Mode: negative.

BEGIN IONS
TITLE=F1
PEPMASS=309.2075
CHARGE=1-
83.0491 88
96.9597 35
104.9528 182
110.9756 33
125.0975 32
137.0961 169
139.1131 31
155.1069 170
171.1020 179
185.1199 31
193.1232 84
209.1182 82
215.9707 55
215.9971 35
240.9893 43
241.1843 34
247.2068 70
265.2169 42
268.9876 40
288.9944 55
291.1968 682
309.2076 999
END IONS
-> No confident formula. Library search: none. RT = 427 s Energy setting: 40.

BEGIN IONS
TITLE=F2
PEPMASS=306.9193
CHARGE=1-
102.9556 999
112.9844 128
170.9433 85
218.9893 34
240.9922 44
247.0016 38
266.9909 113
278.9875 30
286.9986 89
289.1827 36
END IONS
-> Likely inorganic or metal-containing ion. Estimated probability 0.80. RT = 428 s Energy setting: 40.

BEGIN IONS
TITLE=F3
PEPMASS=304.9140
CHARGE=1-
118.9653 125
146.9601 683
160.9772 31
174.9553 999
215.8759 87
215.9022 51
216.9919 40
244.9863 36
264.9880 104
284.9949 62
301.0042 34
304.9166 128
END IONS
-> Likely inorganic or metal-containing ion. Estimated probability 0.80. RT = 428 s Energy setting: 40.

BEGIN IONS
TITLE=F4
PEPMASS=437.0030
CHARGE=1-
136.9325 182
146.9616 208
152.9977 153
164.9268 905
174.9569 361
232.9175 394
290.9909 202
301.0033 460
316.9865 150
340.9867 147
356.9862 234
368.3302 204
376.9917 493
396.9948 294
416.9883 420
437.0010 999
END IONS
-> Likely inorganic or metal-containing ion. Estimated probability 0.80. The spectrum may be mixed. RT = 428 s Energy setting: 40.

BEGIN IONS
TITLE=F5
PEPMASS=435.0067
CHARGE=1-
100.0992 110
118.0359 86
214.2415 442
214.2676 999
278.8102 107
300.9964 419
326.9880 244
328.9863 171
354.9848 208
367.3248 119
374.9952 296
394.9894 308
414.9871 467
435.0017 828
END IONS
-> Likely metal adduct ion. Estimated probability 0.57. The spectrum may be mixed. RT = 428 s Energy setting: 40.

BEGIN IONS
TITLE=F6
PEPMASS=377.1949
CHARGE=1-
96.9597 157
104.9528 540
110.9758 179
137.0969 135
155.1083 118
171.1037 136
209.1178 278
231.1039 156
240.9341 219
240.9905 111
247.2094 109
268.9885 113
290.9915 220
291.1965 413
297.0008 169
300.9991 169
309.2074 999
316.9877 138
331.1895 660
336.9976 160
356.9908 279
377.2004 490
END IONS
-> Composition C19H30NaO6-; not identified further. Another ion of the same compound would help confirm this. RT = 429 s Energy setting: 40.

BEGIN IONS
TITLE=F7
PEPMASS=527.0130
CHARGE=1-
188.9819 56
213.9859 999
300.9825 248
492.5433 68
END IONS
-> Likely inorganic or metal-containing ion. Estimated probability 0.65. The spectrum may be mixed. RT = 429 s Energy setting: 40.

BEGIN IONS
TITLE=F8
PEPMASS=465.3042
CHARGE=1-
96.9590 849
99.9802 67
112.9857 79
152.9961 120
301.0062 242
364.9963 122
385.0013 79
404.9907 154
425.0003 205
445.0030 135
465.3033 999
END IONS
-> Likely cholesterol sulfate, CC(C)CCCC(C)C1CCC2C3CC=C4CC(OS(=O)(=O)O)CCC4(C)C3CCC12C or a close isomer (C27H46O4S, [M-H]-). The spectrum may be mixed. RT = 430 s Energy setting: 40.

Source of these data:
Species: Triticum aestivum
Acquired on: Thermo Q Exactive HF-X Orbitrap
Preparation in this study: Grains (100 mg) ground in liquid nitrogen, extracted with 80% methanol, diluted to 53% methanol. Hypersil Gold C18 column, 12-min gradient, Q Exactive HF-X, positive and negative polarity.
Sample metadata: material: grain; method: negative polarity, C18; extract: 80% methanol; strain: Zhengmai 7698; cultivar: ZM7698
Data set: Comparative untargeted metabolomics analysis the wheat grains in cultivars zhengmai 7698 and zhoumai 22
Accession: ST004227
